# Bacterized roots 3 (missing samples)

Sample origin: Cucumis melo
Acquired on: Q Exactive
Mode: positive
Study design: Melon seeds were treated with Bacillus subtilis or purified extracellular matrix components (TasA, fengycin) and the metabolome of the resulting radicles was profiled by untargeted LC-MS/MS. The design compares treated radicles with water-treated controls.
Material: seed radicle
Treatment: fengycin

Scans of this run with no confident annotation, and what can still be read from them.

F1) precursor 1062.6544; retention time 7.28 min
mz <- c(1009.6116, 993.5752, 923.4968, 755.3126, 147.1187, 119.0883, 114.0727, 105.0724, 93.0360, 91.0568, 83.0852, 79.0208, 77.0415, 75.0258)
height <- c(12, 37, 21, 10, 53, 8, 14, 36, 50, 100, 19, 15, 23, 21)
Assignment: Small ions: 83.0852 C6H11+. Formula: undetermined. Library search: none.

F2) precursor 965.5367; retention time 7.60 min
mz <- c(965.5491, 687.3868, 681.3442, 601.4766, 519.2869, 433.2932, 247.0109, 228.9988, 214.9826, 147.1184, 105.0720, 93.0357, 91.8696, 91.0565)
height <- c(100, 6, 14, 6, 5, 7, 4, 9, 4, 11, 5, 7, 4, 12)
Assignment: Formula: undetermined. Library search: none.

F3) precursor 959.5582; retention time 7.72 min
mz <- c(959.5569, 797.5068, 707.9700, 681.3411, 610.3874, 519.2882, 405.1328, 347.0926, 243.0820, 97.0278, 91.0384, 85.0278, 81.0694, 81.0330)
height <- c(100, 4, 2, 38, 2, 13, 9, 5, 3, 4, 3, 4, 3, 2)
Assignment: Small ions: 97.0278 C5H5O2+, 91.0384 C3H7O3+, 85.0278 C4H5O2+, 81.0694 C6H9+, 81.0330 C5H5O+. Formula: undetermined. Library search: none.

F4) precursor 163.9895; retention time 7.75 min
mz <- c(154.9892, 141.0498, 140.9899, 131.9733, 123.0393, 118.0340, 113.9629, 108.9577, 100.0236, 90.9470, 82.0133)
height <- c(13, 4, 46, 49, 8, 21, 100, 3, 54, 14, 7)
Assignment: Likely iron adduct ion: FeC5H6N3+.

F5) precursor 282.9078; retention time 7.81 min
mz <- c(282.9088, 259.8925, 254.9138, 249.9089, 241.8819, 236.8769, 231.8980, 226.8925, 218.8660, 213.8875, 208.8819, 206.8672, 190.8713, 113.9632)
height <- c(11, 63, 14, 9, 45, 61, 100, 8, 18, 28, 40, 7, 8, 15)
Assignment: Reads as inorganic or metal-containing ion.

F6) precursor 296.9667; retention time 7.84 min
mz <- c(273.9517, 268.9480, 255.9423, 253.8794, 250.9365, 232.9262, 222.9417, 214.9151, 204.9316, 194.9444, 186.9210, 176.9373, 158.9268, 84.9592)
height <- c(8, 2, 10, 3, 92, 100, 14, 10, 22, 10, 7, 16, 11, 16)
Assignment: Reads as inorganic or metal-containing ion.

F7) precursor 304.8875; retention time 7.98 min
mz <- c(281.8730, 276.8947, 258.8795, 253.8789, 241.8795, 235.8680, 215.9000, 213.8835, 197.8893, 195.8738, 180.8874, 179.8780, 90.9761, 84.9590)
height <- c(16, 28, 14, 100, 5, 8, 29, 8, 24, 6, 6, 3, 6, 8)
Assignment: Reads as inorganic or metal-containing ion.
